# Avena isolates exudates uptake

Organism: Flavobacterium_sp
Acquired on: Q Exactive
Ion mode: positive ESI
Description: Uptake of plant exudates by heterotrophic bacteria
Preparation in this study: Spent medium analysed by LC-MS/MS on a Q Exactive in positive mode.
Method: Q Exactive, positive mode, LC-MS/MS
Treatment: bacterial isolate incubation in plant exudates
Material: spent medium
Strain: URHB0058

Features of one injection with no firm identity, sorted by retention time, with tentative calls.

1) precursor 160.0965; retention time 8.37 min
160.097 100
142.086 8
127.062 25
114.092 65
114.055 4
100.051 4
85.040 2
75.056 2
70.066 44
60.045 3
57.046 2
Small ions: 114.055 C5H8NO2+, 70.066 C4H8N+.

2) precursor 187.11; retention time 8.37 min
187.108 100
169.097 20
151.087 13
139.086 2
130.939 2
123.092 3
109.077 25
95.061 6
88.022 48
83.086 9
Small ions: 123.092 C7H11N2+, 109.077 C6H9N2+, 95.061 C5H7N2+, 83.086 C6H11+.

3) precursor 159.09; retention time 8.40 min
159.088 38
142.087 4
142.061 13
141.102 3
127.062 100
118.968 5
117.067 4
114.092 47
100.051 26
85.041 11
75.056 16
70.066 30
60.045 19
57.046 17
Small ions: 142.061 C5H8N3O2+, 85.041 C3H5N2O+, 75.056 C2H7N2O+, 70.066 C4H8N+, 60.045 C2H6NO+, 57.046 C2H5N2+.

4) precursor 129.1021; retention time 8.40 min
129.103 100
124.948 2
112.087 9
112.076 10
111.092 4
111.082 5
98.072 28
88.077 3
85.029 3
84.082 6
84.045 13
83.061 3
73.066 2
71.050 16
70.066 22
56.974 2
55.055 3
Small ions: 111.092 C6H11N2+, 88.077 C4H10NO+, 84.082 C5H10N+, 84.045 C4H6NO+, 83.061 C4H7N2+, 73.066 C4H9O+, 71.050 C4H7O+, 70.066 C4H8N+, 55.055 C4H7+.

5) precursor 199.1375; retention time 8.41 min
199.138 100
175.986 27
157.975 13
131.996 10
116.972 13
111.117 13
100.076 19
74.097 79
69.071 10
Unknown.

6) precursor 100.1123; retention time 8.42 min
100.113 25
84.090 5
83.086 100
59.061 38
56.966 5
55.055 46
Small ions: 83.086 C6H11+, 55.055 C4H7+.

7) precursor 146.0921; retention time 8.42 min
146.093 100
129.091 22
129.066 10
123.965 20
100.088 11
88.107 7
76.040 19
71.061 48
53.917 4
Small ions: 129.066 C5H9N2O2+, 76.040 C2H6NO2+, 71.061 C3H7N2+.

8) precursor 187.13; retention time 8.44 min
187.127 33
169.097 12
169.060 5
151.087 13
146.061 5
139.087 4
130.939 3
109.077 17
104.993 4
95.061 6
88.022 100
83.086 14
Unknown.

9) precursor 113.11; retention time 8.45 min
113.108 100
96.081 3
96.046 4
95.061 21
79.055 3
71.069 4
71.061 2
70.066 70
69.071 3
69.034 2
Small ions: 70.066 C4H8N+.

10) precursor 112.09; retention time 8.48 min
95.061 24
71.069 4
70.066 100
Unassigned.

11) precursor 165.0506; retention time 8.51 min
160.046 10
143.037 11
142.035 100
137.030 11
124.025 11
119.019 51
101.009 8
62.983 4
Reads as magnesium adduct ion (MgC6H9N2O2+). Estimated probability 0.94.

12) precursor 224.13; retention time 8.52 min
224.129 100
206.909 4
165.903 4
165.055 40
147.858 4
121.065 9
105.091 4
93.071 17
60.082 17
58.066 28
Small ions: 105.091 C5H13O2+, 93.071 C7H9+, 60.082 C3H10N+, 58.066 C3H8N+.

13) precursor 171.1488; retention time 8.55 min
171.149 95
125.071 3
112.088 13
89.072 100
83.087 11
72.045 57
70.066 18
Small ions: 89.072 C3H9N2O+, 83.087 C6H11+, 72.045 C3H6NO+, 70.066 C4H8N+.

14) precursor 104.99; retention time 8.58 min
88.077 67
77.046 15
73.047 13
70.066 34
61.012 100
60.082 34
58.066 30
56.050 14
No confident match or formula.

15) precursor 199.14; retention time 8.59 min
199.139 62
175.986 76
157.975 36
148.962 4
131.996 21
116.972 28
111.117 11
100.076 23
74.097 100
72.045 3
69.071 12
Unassigned.
